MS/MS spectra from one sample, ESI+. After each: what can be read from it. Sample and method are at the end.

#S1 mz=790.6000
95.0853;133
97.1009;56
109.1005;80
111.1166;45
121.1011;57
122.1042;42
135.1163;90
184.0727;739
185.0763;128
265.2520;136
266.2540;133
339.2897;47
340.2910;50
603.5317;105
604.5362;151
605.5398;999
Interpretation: Small ions: 135.1163 C10H15+, 121.1011 C9H13+, 109.1005 C8H13+, 97.1009 C7H13+, 95.0853 C7H11+. It comes off at 52.6 min.

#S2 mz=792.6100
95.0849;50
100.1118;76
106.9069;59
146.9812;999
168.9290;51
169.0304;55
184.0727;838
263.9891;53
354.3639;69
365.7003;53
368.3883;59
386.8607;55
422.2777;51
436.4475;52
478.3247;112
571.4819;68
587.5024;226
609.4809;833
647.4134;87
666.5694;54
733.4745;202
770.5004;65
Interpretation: Small ions: 100.1118 C6H14N+, 95.0849 C7H11+. It comes off at 52.8 min.

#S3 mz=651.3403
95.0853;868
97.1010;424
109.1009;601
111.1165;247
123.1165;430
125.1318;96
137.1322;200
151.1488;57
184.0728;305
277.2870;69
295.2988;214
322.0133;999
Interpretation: Small ions: 137.1322 C10H17+, 125.1318 C9H17+, 123.1165 C9H15+, 111.1165 C8H15+, 109.1009 C8H13+, 97.1010 C7H13+, 95.0853 C7H11+. It comes off at 53.0 min.

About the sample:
Species: Homo sapiens
Mass spectrometer: LTQ Orbitrap Velos
Study design: Primary human airway epithelial cells were infected with icMERS-CoV or mock-infected and collected over a time course (0 to 48 h) for lipidomics. The design allows comparison of infected versus mock cells at matched time points.
Preparation in this study: MPLEx chloroform/methanol extraction; lipid (organic) phase analysed by LC-MS/MS on LTQ Orbitrap Velos, positive mode, HSS T3 column.
Sample: extract: MPLEx chloroform/methanol, organic phase; treatment: mock infection; material: primary human airway epithelial cells; method: lipidomics, positive mode, LTQ Orbitrap Velos, HSS T3 column; time: 12 h
Study: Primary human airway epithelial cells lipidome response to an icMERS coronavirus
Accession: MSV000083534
